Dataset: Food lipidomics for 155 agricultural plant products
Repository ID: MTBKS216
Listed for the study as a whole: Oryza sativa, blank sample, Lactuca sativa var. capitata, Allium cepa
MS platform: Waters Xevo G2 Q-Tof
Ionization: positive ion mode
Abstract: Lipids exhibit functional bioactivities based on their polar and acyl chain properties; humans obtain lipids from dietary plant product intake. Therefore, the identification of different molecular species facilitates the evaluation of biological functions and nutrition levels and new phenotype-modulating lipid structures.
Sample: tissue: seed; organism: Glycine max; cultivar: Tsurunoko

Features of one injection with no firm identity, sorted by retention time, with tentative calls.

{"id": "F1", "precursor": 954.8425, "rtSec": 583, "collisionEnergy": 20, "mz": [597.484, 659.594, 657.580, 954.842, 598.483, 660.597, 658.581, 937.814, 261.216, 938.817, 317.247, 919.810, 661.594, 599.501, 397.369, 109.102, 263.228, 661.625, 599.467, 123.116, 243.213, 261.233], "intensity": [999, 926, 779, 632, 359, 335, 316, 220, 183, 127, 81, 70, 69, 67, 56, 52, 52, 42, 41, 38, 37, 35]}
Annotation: Ion formula C61H112NO6+; adduct and structure open. Class: Glycerolipids. This scan alone may not settle the call.
Annotated peaks: 954.842 = C61H112NO6+ (precursor); 938.817 = C60H108NO6+ loss of CH4; 919.810 = C61H107O5+ loss of H2O + NH3; 661.625 = C47H81O+; 659.594 = C43H79O4+; 657.580 = C43H77O4+; 599.501 = C39H67O4+; 599.467 = C38H63O5+; 598.483 = C38H64NO4+; 597.484 = C39H65O4+; 397.369 = C25H49O3+; 317.247 = C21H33O2+; 109.102 = C8H13+

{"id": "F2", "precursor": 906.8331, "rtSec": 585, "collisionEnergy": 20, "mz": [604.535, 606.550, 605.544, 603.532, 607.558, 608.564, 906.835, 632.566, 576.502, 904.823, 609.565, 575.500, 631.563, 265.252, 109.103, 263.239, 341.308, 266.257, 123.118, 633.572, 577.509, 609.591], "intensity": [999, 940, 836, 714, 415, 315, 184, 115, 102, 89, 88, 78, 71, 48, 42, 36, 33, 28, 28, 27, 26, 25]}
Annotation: Best ion formula, uncertain: C57H110NO6+. The selected precursor is its M+2 isotope peak.

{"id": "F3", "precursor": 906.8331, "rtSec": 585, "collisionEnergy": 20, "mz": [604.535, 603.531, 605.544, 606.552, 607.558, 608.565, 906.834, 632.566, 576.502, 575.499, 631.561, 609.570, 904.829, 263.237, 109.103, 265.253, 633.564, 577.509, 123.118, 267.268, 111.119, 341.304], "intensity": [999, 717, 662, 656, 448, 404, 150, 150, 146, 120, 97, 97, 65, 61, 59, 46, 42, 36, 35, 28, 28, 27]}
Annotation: Ion formula C57H110NO6+; adduct and structure open. The selected precursor is its M+2 isotope peak.

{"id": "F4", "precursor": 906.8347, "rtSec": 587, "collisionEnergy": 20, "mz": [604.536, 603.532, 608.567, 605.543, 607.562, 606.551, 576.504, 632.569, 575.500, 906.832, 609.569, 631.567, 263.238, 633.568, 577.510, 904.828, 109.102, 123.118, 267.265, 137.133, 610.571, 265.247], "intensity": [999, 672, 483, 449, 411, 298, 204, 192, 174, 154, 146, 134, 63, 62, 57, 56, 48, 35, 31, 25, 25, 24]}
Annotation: Ion formula C57H110NO6+; adduct and structure open. The selected precursor is its M+2 isotope peak.

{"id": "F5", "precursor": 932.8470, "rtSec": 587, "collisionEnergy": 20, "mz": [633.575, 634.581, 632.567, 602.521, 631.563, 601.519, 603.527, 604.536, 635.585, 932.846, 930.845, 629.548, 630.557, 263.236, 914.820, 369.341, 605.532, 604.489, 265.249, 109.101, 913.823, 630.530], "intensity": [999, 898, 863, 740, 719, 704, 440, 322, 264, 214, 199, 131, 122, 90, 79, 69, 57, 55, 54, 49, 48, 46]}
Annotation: Best ion formula, uncertain: C59H112NO6+. The selected precursor is its M+2 isotope peak.

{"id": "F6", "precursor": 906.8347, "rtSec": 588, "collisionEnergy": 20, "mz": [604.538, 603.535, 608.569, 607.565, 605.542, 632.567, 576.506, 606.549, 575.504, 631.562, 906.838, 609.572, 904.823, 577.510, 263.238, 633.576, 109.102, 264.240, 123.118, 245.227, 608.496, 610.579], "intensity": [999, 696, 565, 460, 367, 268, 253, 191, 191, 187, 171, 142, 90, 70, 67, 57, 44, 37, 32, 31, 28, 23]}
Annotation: Ion formula C57H110NO6+; adduct and structure open. Class: Glycerolipids. The selected precursor is its M+2 isotope peak.

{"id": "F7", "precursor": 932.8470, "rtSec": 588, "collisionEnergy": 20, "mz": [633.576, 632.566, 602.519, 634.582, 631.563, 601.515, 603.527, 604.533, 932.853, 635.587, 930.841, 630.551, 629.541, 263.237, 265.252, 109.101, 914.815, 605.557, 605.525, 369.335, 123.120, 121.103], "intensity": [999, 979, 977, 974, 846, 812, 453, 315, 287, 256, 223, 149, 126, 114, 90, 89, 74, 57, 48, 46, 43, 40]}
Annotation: Best ion formula, uncertain: C59H112NO6+. The selected precursor is its M+2 isotope peak.

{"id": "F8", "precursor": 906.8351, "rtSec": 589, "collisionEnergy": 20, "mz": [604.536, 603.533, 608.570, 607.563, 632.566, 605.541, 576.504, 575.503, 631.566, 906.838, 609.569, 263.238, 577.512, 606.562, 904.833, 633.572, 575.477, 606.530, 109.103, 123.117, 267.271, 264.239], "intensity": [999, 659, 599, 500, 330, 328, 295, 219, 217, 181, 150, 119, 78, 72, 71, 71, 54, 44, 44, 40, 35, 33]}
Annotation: Ion formula C57H110NO6+; adduct and structure open. The selected precursor is its M+2 isotope peak.

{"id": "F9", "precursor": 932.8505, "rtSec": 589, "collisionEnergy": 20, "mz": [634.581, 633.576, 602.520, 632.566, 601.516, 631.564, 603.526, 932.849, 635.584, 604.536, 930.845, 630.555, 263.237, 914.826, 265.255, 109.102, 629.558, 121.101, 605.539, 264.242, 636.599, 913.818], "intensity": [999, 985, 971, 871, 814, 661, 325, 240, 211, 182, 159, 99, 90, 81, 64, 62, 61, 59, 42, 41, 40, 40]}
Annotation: Best ion formula, uncertain: C59H112NO6+. The selected precursor is its M+2 isotope peak.

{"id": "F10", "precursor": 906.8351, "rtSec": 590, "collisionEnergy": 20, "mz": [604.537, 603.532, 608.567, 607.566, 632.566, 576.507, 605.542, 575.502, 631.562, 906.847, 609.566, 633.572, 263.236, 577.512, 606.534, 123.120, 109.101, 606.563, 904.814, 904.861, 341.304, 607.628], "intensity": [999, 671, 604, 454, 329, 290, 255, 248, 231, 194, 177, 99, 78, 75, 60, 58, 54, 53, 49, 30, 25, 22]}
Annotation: Ion formula C57H110NO6+; adduct and structure open. The selected precursor is its M+2 isotope peak.

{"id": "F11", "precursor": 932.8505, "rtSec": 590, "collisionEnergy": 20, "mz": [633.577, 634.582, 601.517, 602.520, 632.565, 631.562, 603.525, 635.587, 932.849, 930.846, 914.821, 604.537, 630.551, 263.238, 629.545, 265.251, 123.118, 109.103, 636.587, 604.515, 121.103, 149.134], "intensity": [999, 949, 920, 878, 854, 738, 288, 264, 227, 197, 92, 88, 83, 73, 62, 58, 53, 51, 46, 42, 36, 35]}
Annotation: Best ion formula, uncertain: C59H112NO6+. The selected precursor is its M+2 isotope peak.

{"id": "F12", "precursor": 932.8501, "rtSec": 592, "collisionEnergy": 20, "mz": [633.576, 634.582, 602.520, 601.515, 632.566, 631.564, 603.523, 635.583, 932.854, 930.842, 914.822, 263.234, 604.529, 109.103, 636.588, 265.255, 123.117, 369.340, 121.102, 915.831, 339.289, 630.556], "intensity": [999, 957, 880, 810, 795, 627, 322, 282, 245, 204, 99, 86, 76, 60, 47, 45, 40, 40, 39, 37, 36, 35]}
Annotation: Ion formula C59H112NO6+; adduct and structure open. The selected precursor is its M+2 isotope peak.

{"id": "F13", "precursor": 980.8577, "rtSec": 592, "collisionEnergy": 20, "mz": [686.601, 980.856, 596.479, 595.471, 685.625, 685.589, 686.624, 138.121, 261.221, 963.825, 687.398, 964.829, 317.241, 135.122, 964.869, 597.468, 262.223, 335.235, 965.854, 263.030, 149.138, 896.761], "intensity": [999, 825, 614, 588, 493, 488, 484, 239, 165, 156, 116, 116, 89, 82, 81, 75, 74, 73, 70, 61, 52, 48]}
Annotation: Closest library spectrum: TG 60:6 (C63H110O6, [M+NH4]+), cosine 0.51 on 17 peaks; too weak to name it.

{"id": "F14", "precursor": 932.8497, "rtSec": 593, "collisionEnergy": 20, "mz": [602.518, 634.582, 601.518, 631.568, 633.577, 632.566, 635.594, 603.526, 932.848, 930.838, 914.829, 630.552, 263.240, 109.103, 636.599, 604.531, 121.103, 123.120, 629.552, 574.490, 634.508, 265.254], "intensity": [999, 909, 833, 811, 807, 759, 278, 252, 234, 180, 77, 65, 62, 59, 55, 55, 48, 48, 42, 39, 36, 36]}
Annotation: Best ion formula, uncertain: C59H112NO6+. Class: Glycerolipids. The selected precursor is its M+2 isotope peak.

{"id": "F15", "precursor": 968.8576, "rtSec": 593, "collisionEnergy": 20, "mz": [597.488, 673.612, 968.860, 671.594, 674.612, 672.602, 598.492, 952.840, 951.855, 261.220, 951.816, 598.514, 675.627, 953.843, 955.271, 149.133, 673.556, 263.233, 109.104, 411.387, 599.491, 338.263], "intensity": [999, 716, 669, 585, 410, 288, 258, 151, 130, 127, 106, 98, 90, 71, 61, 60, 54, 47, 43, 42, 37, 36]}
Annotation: Ion formula C62H114NO6+; adduct and structure open. This scan alone may not settle the call.
Annotated peaks: 968.860 = C62H114NO6+ (precursor); 952.840 = C61H110NO6+ loss of CH4; 951.855 = C62H113NO5+•; 675.627 = C44H83O4+; 674.612 = C43H80NO4+; 673.612 = C44H81O4+; 672.602 = C44H80O4+•; 671.594 = C44H79O4+; 597.488 = C39H65O4+; 261.220 = C18H29O+; 149.133 = C11H17+
